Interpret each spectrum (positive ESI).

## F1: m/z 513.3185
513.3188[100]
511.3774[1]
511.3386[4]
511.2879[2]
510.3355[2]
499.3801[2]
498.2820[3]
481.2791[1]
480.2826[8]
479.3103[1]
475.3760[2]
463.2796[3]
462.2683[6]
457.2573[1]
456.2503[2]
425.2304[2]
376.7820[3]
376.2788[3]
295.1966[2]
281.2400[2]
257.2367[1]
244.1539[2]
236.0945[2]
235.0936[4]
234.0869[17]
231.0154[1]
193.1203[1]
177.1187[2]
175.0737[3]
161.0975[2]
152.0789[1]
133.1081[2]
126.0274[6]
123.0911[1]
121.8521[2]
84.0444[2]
Tentative composition C29H46NaO6+. A better scan would help confirm this. Estimated probability 0.74. Eluted at 584 s.
Peak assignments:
  513.3188 C29H46NaO6+ (precursor)
  457.2573 C25H38NaO6+ (loss of C4H8)
  456.2503 C25H37NaO6+•
  425.2304 C24H34NaO5+ (loss of C5H12O)
  376.2788 C27H36O+•
  235.0936 C11H16NaO4+
  234.0869 C11H15NaO4+•
  193.1203 C10H18NaO2+
  175.0737 C9H12NaO2+

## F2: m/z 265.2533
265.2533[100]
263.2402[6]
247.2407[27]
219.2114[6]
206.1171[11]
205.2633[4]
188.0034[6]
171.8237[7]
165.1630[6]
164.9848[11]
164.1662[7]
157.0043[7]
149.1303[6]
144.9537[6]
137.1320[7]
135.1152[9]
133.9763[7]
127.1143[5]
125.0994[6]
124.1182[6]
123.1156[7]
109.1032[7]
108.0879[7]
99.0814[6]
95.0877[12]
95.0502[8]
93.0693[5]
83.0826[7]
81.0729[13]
The ion is C18H33O+. Eluted at 584 s.

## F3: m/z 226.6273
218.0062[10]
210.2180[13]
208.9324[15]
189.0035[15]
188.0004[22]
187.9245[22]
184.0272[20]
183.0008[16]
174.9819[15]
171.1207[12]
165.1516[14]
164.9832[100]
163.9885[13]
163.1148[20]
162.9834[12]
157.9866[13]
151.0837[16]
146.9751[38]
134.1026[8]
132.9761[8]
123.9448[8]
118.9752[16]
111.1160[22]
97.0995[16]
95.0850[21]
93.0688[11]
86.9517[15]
No annotation. Eluted at 585 s.

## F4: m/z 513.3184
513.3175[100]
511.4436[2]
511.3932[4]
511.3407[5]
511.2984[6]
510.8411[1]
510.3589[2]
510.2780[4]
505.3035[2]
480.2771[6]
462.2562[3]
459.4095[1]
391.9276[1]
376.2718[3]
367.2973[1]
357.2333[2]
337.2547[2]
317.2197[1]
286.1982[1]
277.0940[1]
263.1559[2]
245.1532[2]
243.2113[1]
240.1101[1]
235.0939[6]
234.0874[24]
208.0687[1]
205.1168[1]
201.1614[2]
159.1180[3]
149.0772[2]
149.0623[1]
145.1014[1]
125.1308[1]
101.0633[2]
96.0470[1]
Tentative composition C29H46NaO6+. A better scan would help confirm this. Estimated probability 0.71. Eluted at 585 s.
Peak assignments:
  513.3175 C29H46NaO6+ (precursor)
  376.2718 C25H37NaO+•
  367.2973 C24H40NaO+
  337.2547 C24H33O+
  243.2113 C18H27+
  235.0939 C11H16NaO4+
  159.1180 C12H15+
  145.1014 C11H13+

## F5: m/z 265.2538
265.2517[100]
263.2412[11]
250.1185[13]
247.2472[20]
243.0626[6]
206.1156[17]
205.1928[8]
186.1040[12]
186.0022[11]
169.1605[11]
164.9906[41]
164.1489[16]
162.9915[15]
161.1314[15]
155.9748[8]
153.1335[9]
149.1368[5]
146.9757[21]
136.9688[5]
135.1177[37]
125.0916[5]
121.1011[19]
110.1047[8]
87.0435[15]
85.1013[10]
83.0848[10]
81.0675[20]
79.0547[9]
The ion is C18H33O+. A better scan would help confirm this. Much of the strong signal is not assigned to this ion. Eluted at 585 s.

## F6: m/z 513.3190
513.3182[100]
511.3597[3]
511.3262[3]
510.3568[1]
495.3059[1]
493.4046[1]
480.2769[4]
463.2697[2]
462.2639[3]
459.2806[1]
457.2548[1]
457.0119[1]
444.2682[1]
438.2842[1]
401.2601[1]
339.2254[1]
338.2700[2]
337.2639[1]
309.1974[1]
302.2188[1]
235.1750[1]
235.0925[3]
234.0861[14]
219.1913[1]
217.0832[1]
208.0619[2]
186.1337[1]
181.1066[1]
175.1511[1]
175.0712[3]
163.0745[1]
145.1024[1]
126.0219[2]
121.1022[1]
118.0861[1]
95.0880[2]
Tentative composition C29H46NaO6+. A better scan would help confirm this. Eluted at 586 s.

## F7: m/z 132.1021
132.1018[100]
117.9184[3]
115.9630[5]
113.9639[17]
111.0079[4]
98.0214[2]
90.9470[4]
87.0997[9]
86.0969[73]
Likely formula C6H13NO2 ([M+H]+, ion C6H14NO2+). Class: Carboxylic acids and derivatives. A better scan would help confirm this. Estimated probability 0.87. Eluted at 587 s.
Ranked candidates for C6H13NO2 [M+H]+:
  0.28 Leucine, CC(C)CC(N)C(=O)O
  0.72 other
Peak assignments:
  132.1018 C6H14NO2+ (precursor)
  86.0969 C5H12N+ (loss of CH2O2)

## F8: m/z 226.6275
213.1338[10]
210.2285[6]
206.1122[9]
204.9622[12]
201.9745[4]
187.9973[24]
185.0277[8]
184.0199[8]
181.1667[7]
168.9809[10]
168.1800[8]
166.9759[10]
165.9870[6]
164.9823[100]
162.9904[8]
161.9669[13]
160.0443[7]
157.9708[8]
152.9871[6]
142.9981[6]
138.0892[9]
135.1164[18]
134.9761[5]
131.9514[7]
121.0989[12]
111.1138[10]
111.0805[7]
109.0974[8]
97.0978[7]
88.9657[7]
Unknown. Eluted at 588 s.

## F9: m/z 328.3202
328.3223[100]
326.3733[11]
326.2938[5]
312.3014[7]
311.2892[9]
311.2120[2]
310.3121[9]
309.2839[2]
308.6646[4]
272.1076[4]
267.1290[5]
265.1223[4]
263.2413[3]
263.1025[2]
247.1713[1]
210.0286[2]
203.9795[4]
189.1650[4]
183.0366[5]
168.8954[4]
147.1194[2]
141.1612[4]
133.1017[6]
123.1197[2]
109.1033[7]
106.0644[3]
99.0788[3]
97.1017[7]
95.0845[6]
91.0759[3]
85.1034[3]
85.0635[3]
The ion is C20H42NO2+. Eluted at 588 s.

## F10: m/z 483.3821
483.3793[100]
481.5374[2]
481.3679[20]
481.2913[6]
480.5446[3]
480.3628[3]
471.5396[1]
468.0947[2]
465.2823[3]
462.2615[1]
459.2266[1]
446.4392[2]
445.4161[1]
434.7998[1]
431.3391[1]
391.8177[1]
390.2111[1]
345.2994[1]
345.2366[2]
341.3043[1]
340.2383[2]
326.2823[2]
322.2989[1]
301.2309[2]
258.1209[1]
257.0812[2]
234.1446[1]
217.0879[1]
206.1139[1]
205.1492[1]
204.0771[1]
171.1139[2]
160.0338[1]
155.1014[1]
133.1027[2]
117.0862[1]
Tentative composition C30H52NaO3+. A better scan would help confirm this. Eluted at 588 s.

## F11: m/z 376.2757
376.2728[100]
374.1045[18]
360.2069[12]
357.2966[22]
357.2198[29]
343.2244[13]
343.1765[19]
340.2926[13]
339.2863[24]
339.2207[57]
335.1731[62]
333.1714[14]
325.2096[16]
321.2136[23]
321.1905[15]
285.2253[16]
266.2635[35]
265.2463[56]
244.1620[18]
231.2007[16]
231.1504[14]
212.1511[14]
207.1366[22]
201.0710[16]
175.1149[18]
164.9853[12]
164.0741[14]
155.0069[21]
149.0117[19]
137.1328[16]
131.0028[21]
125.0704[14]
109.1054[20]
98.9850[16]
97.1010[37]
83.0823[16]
By mass alone: 137.1328 C10H17+, 97.1010 C7H13+. Eluted at 589 s.

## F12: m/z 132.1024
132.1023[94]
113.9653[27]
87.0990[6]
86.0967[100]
Tentatively Leucine, CC(C)CC(N)C(=O)O or a related isomer (C6H13NO2, [M+H]+). Class: Carboxylic acids and derivatives. Estimated probability 0.61. Eluted at 590 s.
Ranked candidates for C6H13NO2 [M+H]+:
  0.61 Leucine, CC(C)CC(N)C(=O)O
  0.07 Isoleucine, CCC(C)C(N)C(=O)O
  0.32 other
Peak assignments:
  132.1023 C6H14NO2+ (precursor)
  86.0967 C5H12N+ (loss of CH2O2)

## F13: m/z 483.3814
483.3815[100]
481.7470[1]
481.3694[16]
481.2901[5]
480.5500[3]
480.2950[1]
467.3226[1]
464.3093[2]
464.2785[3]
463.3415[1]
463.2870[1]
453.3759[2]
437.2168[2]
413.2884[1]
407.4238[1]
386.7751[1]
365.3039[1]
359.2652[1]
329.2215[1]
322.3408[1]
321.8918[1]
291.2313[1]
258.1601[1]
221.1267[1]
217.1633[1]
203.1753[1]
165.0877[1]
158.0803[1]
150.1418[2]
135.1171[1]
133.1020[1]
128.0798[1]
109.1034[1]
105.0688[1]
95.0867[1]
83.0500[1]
Tentative composition C30H52NaO3+. A better scan would help confirm this. Eluted at 591 s.

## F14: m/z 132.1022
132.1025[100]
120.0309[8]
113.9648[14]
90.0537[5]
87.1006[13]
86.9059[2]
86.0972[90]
Tentatively Leucine, CC(C)CC(N)C(=O)O or a related isomer (C6H13NO2, [M+H]+). Class: Carboxylic acids and derivatives. A better scan would help confirm this. Estimated probability 0.57. Eluted at 593 s.
Ranked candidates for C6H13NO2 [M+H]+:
  0.57 Leucine, CC(C)CC(N)C(=O)O
  0.06 Isoleucine, CCC(C)C(N)C(=O)O
  0.37 other
Peak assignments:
  132.1025 C6H14NO2+ (precursor)
  86.0972 C5H12N+ (loss of CH2O2)

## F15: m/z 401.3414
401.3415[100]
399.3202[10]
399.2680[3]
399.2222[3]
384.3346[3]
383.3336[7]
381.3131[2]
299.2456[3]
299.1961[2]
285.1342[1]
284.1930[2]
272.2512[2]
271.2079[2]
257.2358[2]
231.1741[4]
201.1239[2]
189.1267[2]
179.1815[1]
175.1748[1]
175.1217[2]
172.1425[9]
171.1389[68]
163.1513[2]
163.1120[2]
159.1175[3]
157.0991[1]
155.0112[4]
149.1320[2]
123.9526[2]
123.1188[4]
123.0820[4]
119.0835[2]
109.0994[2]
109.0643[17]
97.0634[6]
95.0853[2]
Likely formula C27H44O2 ([M+H]+, ion C27H45O2+). Estimated probability 0.74. Eluted at 593 s.
Ranked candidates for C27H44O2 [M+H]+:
  0.32 alfacalcidol, C=C1C(=CC=C2CCCC3(C)C2CCC3C(C)CCCC(C)C)CC(O)CC1O
  0.04 CC(C)CC(O)CC(C)C1CCC2C3CCC4=CC(=O)CCC4(C)C3CCC12C
  0.04 CC(C)CCCC(C)C1CCC2C3CC(O)C4=CC(=O)CCC4(C)C3CCC12C
  0.04 3-oxocholest-4-en-26-ol, CC(CO)CCCC(C)C1CCC2C3CCC4=CC(=O)CCC4(C)C3CCC12C
  0.04 7-alpha-hydroxy-4-cholesten-3-one, CC(C)CCCC(C)C1CCC2C3C(O)CC4=CC(=O)CCC4(C)C3CCC12C
  0.52 other
Peak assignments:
  401.3415 C27H45O2+ (precursor)
  383.3336 C27H43O+ (loss of H2O)
  231.1741 C16H23O+
  171.1389 C10H19O2+
  109.0643 C7H9O+

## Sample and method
Sample origin: Mus musculus
Mass spectrometer: maXis
Preparation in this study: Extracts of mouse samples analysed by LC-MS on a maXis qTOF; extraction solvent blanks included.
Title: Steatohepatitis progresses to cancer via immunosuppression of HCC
